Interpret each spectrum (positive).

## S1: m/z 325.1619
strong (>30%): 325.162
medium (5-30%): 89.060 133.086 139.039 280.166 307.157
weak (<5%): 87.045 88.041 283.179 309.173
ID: Best ion formula, uncertain: C15H26NaO6+. A better scan would help confirm this. Retention 1.7 min.

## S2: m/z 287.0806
strong (>30%): 123.044 [C7H7O2+] 177.067 [C7H14O3P+ (*CC1(CC)COP(C)(=O)OC1)]
medium (5-30%): 81.070 [C6H9+] 97.005 [CH6O3P+] 99.081 [C6H11O+] 135.021 [C4H8O3P+] 139.039 [C7H7O3+] 163.039 [C9H7O3+] 178.071 287.081 [C9H21O6P2+ (precursor)]
ID: [M+H]+ of C9H20O6P2, probably CCC1(COP(C)(=O)OC)COP(C)(=O)OC1. Likely class: Organooxygen compounds. (p = 0.75). Retention 1.8 min.
Possible structures for C9H20O6P2 [M+H]+ (probability): CCC1(COP(C)(=O)OC)COP(C)(=O)OC1, p=75%; something else, p=25%

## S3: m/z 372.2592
strong (>30%): 87.045 [C4H7O2+] 89.060 [C4H9O2+] 103.039 [C4H7O3+] 133.086
medium (5-30%): 76.051 131.070 [C6H11O3+] 147.067 177.115 [C11H15NO+•] 219.126 327.201 [C14H31O8+]
ID: Ion C16H38NO8+, likely [M+NH4]+ of C16H34O8; structure open. (p = 0.80). Retention 1.9 min.
Possible structures for C16H34O8 [M+NH4]+ (probability): CCOCCOCCOCCOCCOCCOCCOCCO, p=13%; something else, p=87%

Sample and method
Source: Homo sapiens
Instrument: Q Exactive
Preparation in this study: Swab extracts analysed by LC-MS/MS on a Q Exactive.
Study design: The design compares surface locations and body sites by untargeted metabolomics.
Run details: material: skin swab; area: right
Title: MS Human habitat Group 3
